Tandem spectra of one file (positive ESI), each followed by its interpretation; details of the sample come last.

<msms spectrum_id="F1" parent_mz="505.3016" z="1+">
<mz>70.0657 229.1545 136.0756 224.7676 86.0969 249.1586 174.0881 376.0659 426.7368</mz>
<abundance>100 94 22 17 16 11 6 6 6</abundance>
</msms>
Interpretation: [M+H]+ of C26H40N4O6; a weak lead is CCC(C)C(NC(=O)C1CCCN1C(=O)C(NC(=O)C(N)Cc1ccc(O)cc1)C(C)CC)C(=O)O or something close to it. tR 167 s.
Peaks:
70.0657: C4H8N+
86.0969: C5H12N+
136.0756: C8H10NO+
174.0881: C6H12N3O3+
229.1545: C11H21N2O3+

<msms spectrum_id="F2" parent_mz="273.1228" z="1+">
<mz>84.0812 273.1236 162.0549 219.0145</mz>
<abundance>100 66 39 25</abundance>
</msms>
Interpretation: C15H17N2O3+; most likely C15H16N2O3 as [M+H]+. No structure assigned. tR 164 s.
Peaks:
84.0812: C5H10N+
162.0549: C9H8NO2+
273.1236: C15H17N2O3+ (precursor)

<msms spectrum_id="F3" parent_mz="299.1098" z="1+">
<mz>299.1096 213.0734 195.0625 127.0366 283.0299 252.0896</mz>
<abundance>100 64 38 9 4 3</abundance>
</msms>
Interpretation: [M+Na]+ of C12H20O7, probably 3R-[3R-(3R-Hydroxybutyryloxy)-butyryloxy)buteric acid, CC(O)CC(=O)OC(C)CC(=O)OC(C)CC(=O)O. tR 168 s.
Peaks:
127.0366: C4H8NaO3+
195.0625: C8H12NaO4+
213.0734: C8H14NaO5+ (loss of C4H6O2)
299.1096: C12H20NaO7+ (precursor)
Structure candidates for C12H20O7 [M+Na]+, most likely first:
71% 3R-[3R-(3R-Hydroxybutyryloxy)-butyryloxy)buteric acid, CC(O)CC(=O)OC(C)CC(=O)OC(C)CC(=O)O
29% none of these

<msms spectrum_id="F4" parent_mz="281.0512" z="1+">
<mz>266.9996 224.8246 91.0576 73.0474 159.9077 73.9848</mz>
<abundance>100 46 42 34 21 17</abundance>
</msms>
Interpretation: Likely siloxane background ion. tR 153 s.

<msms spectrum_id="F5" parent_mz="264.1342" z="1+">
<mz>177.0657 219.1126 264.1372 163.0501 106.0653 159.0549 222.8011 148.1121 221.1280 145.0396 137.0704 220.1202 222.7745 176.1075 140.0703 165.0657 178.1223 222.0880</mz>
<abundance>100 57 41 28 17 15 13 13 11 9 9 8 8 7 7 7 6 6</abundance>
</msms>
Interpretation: Tentative composition C13H18N3O3+. tR 169 s.
Peaks:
106.0653: C7H8N+
137.0704: C7H9N2O+
140.0703: C7H10NO2+
145.0396: C8H5N2O+
148.1121: C10H14N+
159.0549: C9H7N2O+
163.0501: C8H7N2O2+
165.0657: C8H9N2O2+ (loss of C5H9NO)
176.1075: C11H14NO+ (loss of C2H4N2O2)
177.0657: C9H9N2O2+ (loss of C4H9NO)
178.1223: C11H16NO+ (loss of C2H2N2O2)
219.1126: C12H15N2O2+ (loss of CH3NO)
221.1280: C12H17N2O2+ (loss of HNCO)
222.0880: C10H12N3O3+ (loss of C3H6)
264.1372: C13H18N3O3+ (precursor)

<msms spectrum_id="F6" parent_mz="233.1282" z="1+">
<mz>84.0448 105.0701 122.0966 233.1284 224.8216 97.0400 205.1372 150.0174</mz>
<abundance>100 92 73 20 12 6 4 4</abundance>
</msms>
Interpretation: [M+H]+ of C13H16N2O2, probably 5-oxo-N-(2-phenylethyl)pyrrolidine-2-carboxamide, O=C1CCC(C(=O)NCCc2ccccc2)N1. Class: Carboxylic acids and derivatives. tR 153 s.
Peaks:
84.0448: C4H6NO+ (*C1CCC(=O)N1)
97.0400: C4H5N2O+
105.0701: C8H9+ (*CCc1ccccc1)
122.0966: C8H12N+ (*NCCc1ccccc1)
233.1284: C13H17N2O2+ (precursor)
Structure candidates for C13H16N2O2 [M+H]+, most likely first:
75% 5-oxo-N-(2-phenylethyl)pyrrolidine-2-carboxamide, O=C1CCC(C(=O)NCCc2ccccc2)N1
25% none of these

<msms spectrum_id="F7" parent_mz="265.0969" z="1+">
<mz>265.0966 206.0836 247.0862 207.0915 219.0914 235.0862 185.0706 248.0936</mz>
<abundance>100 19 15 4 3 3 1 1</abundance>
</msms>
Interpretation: [M+H]+ of C16H12N2O2, probably Perlolyrine, OCc1ccc(-c2nccc3c2[nH]c2ccccc23)o1. tR 171 s.
Peaks:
185.0706: C11H9N2O+ (loss of C5H4O)
206.0836: C14H10N2+•
207.0915: C14H11N2+ (loss of C2H2O2)
219.0914: C15H11N2+ (loss of CH2O2)
235.0862: C15H11N2O+ (loss of CH2O)
247.0862: C16H11N2O+ (loss of H2O)
265.0966: C16H13N2O2+ (precursor)
Structure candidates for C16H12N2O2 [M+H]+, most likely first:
74% Perlolyrine, OCc1ccc(-c2nccc3c2[nH]c2ccccc23)o1
26% none of these

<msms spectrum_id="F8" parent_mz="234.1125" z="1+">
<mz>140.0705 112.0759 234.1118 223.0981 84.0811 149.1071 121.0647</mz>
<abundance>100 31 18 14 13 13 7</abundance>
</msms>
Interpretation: C13H16NO3+; most likely C13H15NO3 as [M+H]+. No structure assigned. tR 162 s.
Peaks:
84.0811: C5H10N+
112.0759: C6H10NO+
121.0647: C8H9O+
140.0705: C7H10NO2+ (loss of C6H6O)
234.1118: C13H16NO3+ (precursor)
Structure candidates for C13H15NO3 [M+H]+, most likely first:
17% 1-(2-phenoxyethyl)piperidine-2,6-dione, O=C1CCCC(=O)N1CCOc1ccccc1
83% none of these

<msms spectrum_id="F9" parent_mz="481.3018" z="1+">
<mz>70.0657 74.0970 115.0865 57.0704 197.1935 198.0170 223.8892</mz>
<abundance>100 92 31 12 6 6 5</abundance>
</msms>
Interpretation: Low-mass fragments fit 115.0865 C5H11N2O+, 74.0970 C4H12N+, 57.0704 C4H9+. No formula scored well. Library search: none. tR 159 s.

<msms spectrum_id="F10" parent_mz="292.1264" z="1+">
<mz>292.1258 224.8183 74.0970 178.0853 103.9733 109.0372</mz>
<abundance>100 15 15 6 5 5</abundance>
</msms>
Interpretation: Tentative composition C12H19N3NaO4+. A better scan would help confirm this. tR 163 s.

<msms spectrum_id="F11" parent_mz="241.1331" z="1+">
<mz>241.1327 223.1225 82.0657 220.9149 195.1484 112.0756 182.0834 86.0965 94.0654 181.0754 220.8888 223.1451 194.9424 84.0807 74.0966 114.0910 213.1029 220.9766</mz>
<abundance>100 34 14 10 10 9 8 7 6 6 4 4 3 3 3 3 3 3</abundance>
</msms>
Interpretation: C15H17N2O+; most likely C15H16N2O as [M+H]+. No structure assigned. tR 153 s.
Peaks:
82.0657: C5H8N+
84.0807: C5H10N+
86.0965: C5H12N+
94.0654: C6H8N+
112.0756: C6H10NO+
114.0910: C6H12NO+
181.0754: C12H9N2+ (loss of C3H8O)
182.0834: C12H10N2+•
213.1029: C13H13N2O+ (loss of C2H4)
223.1225: C15H15N2+ (loss of H2O)
241.1327: C15H17N2O+ (precursor)
Structure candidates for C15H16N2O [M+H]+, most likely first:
22% 4-(9H-pyrido[3,4-b]indol-1-yl)butan-1-ol, OCCCCc1nccc2c1[nH]c1ccccc12
3% CC(O)CCc1nccc2c1[nH]c1ccccc12 (in silico)
3% 2-methyl-3-(9H-pyrido[3,4-b]indol-1-yl)propan-1-ol, CC(CO)Cc1nccc2c1[nH]c1ccccc12
72% none of these

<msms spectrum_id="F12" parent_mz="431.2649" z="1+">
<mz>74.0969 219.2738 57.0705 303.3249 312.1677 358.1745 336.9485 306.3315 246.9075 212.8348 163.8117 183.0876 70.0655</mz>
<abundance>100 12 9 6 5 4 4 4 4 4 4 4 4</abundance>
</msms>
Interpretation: Low-mass fragments fit 74.0969 C4H12N+. Tentative formulas, best first: C23H35N4O4+ 0.08. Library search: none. tR 160 s.

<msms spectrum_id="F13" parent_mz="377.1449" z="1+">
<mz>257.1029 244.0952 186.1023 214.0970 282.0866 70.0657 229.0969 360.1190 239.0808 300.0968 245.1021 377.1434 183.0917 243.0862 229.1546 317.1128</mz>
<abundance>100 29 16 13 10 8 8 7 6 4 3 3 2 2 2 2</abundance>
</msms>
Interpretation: [M+H]+ of C17H20N4O6, probably Riboflavin, Cc1cc2nc3c(=O)[nH]c(=O)nc-3n(CC(O)C(O)C(O)CO)c2cc1C. Class: Pteridines and derivatives. tR 163 s.
Peaks:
70.0657: C4H8N+
186.1023: C11H12N3+
214.0970: C12H12N3O+
229.0969: C13H13N2O2+
239.0808: C14H11N2O2+
282.0866: C15H12N3O3+ (loss of C2H9NO3)
360.1190: C17H18N3O6+ (loss of NH3)
377.1434: C17H21N4O6+ (precursor)
Structure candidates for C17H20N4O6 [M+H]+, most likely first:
81% Riboflavin, Cc1cc2nc3c(=O)[nH]c(=O)nc-3n(CC(O)C(O)C(O)CO)c2cc1C
19% none of these

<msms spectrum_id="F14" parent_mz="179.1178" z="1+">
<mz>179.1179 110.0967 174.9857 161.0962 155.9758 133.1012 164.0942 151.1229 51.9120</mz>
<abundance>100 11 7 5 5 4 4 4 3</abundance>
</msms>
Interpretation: Tentative composition C10H15N2O+. tR 167 s.

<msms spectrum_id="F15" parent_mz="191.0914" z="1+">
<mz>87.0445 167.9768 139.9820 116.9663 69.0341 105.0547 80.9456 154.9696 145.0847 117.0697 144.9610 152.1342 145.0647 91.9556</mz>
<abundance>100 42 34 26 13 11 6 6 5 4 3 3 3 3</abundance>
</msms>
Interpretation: C8H15O5+; most likely C8H14O5 as [M+H]+. No structure assigned. tR 169 s.
Peaks:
69.0341: C4H5O+
87.0445: C4H7O2+
105.0547: C4H9O3+ (loss of C4H6O2)
Structure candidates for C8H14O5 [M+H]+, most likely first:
19% CC(O)CC(=O)OC(C)CC(=O)O
81% none of these

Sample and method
Sample origin: Escherichia coli
Instrument: Q Exactive HF
Preparation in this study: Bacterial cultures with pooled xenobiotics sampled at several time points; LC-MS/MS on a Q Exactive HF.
Time: time point 0
Method: Q Exactive HF
Study: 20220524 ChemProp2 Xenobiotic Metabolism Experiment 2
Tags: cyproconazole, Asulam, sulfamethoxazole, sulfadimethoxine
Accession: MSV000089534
